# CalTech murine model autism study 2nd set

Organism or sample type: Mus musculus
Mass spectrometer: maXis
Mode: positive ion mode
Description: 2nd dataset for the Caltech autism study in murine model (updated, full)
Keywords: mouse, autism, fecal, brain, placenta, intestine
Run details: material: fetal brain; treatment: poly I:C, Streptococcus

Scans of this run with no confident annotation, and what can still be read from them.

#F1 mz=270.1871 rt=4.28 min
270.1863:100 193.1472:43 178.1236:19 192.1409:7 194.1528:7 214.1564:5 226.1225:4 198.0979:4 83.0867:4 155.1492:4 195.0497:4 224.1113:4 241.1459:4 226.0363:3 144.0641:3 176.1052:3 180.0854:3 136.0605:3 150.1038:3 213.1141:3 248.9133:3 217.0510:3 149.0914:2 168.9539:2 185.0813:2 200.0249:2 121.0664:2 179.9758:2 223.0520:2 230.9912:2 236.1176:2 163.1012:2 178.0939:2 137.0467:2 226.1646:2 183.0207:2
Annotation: Best ion formula, uncertain: C18H24NO+. This scan alone may not settle the call. (p = 0.77).
Fragment ions: 270.1863: C18H24NO+ precursor | 226.1225: C15H16NO+ loss of C3H8 | 192.1409: C12H18NO+ loss of C6H6 | 178.1236: C11H16NO+ loss of C7H8 | 121.0664: C8H9O+ | 83.0867: C6H11+

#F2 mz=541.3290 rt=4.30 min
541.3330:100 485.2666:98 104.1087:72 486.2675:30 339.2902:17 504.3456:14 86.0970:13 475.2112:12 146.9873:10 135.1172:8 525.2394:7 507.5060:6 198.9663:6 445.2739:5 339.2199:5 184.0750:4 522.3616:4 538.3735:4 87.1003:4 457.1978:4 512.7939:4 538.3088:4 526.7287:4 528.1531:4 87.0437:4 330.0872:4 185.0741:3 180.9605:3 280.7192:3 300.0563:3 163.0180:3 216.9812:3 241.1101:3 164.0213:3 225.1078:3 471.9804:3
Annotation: Best ion formula, uncertain: C24H50N2O9P+. This ion alone may not settle the call. (p = 0.59).
Fragment ions: 541.3330: C24H50N2O9P+ precursor | 485.2666: C20H42N2O9P+ loss of C4H8 | 339.2902: C21H39O3+ | 198.9663: C3H4O8P+ | 135.1172: C10H15+ | 104.1087: C5H14NO+ | 86.0970: C5H12N+

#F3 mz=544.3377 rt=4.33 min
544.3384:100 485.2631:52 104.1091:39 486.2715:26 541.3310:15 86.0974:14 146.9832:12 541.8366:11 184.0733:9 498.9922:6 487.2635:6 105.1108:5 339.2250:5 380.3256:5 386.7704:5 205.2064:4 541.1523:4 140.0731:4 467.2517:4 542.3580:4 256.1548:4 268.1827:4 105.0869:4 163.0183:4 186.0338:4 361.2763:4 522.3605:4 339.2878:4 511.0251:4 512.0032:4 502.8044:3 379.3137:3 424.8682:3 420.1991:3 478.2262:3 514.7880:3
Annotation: C26H52NNaO7P+; most likely C26H52NO7P as [M+Na]+. No structure assigned. Likely class: Glycerophospholipids. (p = 0.83).
Fragment ions: 544.3384: C26H52NNaO7P+ precursor | 485.2631: C23H43NaO7P+ loss of C3H9N | 339.2878: C19H40NaO3+ | 146.9832: C2H5NaO4P+ | 104.1091: C5H14NO+ | 86.0974: C5H12N+

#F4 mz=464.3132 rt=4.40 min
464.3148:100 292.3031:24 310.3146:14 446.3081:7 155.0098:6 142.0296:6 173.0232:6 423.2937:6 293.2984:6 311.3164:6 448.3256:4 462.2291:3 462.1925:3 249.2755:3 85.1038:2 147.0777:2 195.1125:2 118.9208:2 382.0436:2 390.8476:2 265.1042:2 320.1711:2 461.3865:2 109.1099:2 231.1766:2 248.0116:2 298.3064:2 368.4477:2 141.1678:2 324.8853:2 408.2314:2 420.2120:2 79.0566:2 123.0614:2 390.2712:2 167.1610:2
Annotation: Best ion formula, uncertain: C23H47NO6P+. Likely class: Glycerophospholipids. (p = 0.87).
Fragment ions: 464.3148: C23H47NO6P+ precursor | 446.3081: C23H45NO5P+ loss of H2O | 423.2937: C21H44O6P+ loss of C2H3N | 310.3146: C20H40NO+ | 292.3031: C20H38N+ | 231.1766: C16H23O+ | 155.0098: C3H8O5P+

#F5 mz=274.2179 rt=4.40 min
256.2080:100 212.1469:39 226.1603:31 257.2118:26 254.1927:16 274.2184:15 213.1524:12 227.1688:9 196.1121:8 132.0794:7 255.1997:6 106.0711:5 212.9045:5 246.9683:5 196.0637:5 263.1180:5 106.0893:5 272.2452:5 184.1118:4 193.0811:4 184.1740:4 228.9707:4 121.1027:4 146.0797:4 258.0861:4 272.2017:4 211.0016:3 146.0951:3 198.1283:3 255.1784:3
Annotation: Best ion formula, uncertain: C18H28NO+. (p = 0.66).
Fragment ions: 274.2184: C18H28NO+ precursor | 256.2080: C18H26N+ loss of H2O | 226.1603: C16H20N+ loss of C2H8O | 212.1469: C15H18N+ loss of C3H10O

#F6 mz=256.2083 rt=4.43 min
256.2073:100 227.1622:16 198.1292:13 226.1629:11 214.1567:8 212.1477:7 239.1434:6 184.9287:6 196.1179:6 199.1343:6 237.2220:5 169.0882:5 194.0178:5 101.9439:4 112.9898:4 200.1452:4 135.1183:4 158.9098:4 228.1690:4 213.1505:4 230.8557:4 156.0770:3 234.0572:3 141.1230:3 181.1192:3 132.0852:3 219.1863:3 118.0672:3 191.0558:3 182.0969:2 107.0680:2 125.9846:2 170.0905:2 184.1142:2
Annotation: Losses from the precursor: C4H8 to 200.1452. By mass alone: 135.1183 C10H15+. No confident formula. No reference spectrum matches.

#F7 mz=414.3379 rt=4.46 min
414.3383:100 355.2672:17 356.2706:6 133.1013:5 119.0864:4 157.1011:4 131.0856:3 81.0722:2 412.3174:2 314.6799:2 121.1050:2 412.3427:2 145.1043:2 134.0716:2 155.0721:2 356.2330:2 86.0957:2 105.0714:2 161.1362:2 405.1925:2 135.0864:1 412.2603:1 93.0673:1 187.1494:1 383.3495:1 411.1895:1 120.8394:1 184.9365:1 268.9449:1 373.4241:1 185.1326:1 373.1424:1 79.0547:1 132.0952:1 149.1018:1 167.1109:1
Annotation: Best ion formula, uncertain: C27H44NO2+. (p = 0.86).
Chance of each structure for C27H43NO2 [M+H]+: Rubijervine, CC1CCC2C(C)C3C(CC4C5CC=C6CC(O)CCC6(C)C5CC(O)C43C)N2C1 0.15 | Solasodine, CC1CCC2(NC1)OC1CC3C4CC=C5CC(O)CCC5(C)C4CCC3(C)C1C2C 0.07 | Leptinidine, CC1CC(O)C2C(C)C3C(CC4C5CC=C6CC(O)CCC6(C)C5CCC43C)N2C1 0.03 | other 0.75
Fragment ions: 414.3383: C27H44NO2+ precursor | 355.2672: C24H35O2+ loss of C3H9N | 187.1494: C14H19+ | 185.1326: C14H17+ | 157.1011: C12H13+ | 133.1013: C10H13+ | 131.0856: C10H11+ | 119.0864: C9H11+ | 105.0714: C8H9+ | 86.0957: C5H12N+ | 81.0722: C6H9+ | 79.0547: C6H7+

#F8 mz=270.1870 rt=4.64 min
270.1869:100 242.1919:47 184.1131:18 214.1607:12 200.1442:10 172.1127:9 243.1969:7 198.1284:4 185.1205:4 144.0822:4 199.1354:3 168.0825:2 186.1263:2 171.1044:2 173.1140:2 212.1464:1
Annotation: C18H24NO+; most likely C18H23NO as [M+H]+. No structure assigned. (p = 0.86).
Fragment ions: 270.1869: C18H24NO+ precursor | 242.1919: C17H24N+ loss of CO | 214.1607: C15H20N+ loss of C3H4O | 200.1442: C14H18N+ loss of C4H6O | 198.1284: C14H16N+ loss of C4H8O | 184.1131: C13H14N+ loss of C5H10O | 172.1127: C12H14N+ loss of C6H10O | 168.0825: C12H10N+ | 144.0822: C10H10N+

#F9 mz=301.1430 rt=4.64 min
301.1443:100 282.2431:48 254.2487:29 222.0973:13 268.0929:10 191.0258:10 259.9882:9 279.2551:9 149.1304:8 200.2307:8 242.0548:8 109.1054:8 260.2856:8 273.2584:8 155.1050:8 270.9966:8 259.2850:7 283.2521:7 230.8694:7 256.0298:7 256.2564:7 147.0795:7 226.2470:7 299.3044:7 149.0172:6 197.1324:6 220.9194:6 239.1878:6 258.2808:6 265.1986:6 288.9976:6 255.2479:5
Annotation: Best ion formula, uncertain: C16H22NaO4+. This scan alone may not settle the call. Some main peaks are unassigned, so the spectrum may be mixed.

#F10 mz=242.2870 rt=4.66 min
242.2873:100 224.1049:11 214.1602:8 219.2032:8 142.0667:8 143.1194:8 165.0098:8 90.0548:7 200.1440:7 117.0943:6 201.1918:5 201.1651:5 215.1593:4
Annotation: Best ion formula, uncertain: C16H36N+. This scan alone may not settle the call.

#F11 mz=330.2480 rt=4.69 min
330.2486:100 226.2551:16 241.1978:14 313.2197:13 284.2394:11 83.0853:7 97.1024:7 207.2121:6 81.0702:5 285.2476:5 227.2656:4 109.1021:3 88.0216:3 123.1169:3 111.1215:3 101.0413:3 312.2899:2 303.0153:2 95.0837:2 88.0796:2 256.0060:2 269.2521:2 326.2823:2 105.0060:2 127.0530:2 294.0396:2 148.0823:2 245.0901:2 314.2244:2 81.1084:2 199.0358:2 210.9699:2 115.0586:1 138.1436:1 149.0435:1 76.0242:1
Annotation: By mass alone: 97.1024 C7H13+, 83.0853 C6H11+. Ranked ion formulas (unconfirmed): C18H36NO2S+ 0.42. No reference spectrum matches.

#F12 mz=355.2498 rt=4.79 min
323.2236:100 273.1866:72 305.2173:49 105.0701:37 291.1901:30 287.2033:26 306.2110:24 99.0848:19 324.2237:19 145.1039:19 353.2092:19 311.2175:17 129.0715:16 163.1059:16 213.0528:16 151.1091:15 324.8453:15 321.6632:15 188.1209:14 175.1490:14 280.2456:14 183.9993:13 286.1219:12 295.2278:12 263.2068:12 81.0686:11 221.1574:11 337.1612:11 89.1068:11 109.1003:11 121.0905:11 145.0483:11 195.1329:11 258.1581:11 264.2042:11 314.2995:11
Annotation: Best ion formula, uncertain: C20H35O5+. Some main peaks are unassigned, so the spectrum may be mixed.

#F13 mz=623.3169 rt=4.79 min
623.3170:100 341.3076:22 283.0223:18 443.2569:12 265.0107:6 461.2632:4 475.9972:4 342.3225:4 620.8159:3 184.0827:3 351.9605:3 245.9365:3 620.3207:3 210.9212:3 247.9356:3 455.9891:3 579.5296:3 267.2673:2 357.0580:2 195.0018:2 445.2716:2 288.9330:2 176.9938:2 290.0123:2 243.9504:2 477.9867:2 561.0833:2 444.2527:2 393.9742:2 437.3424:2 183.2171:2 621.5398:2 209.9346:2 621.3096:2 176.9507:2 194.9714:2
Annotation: Tentatively the lipid LPI 18:0 (C27H53O12P, [M+Na]+). (p = 0.52).
Fragment ions: 623.3170: C27H53NaO12P+ precursor | 443.2569: C21H41NaO6P+ | 437.3424: C23H50O5P+ | 341.3076: C21H41O3+ | 267.2673: C18H35O+ | 194.9714: C4H4O7P+ | 176.9938: C3H7NaO5P+

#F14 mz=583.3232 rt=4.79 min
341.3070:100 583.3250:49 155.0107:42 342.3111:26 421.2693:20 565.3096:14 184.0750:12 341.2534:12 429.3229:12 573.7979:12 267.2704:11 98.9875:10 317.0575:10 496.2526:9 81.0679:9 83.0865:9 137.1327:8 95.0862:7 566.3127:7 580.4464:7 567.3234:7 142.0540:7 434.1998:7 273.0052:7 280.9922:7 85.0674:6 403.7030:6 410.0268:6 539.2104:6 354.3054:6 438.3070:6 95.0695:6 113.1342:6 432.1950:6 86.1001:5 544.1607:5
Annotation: Best ion formula, uncertain: C27H52O11P+. This ion alone may not settle the call. (p = 0.53).
Fragment ions: 583.3250: C27H52O11P+ precursor | 429.3229: C24H45O6+ | 341.3070: C21H41O3+ | 267.2704: C18H35O+ | 155.0107: C3H8O5P+ | 137.1327: C10H17+ | 113.1342: C8H17+ | 95.0862: C7H11+ | 83.0865: C6H11+

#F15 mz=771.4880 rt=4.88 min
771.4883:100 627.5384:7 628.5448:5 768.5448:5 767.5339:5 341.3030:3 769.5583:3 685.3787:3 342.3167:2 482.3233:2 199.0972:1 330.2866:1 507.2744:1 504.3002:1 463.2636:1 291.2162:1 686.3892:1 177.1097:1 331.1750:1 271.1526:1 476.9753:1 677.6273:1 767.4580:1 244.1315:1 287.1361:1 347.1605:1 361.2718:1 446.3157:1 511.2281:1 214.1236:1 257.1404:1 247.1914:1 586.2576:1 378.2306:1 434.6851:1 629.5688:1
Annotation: Best ion formula, uncertain: C39H72NaO13+. This ion alone may not settle the call.

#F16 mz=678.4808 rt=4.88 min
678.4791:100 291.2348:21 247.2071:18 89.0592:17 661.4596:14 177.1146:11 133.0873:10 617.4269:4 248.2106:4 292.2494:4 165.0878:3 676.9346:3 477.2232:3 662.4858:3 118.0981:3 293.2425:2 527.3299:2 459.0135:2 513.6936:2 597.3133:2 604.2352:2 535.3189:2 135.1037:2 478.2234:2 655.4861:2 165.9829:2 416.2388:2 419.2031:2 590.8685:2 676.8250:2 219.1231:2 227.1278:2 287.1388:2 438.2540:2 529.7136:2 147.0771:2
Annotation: C35H68NO11+; most likely C35H64O11 as [M+NH4]+. No structure assigned. Likely class: Phenol ethers. (p = 0.75).
Chance of each structure for C35H64O11 [M+NH4]+: CCCCCCCCCc1ccc(OCCOCCOCCOCCOCCOCCOCCOCCOCCOCCO)cc1 0.43 | CCCCCCCCCc1ccccc1OCCOCCOCCOCCOCCOCCOCCOCCOCCOCCO 0.11 | CC(C)CCCCCCc1ccc(OCCOCCOCCOCCOCCOCCOCCOCCOCCOCCO)cc1 0.03 | other 0.43
Fragment ions: 678.4791: C35H68NO11+ precursor | 661.4596: C35H65O11+ loss of NH3 | 617.4269: C33H61O10+ loss of C2H7NO | 535.3189: C26H47O11+ | 292.2494: C15H34NO4+ | 291.2348: C19H31O2+ | 247.2071: C17H27O+ | 227.1278: C12H19O4+ | 219.1231: C10H19O5+ | 177.1146: C8H17O4+ | 135.1037: C6H15O3+ | 133.0873: C6H13O3+ | 89.0592: C4H9O2+
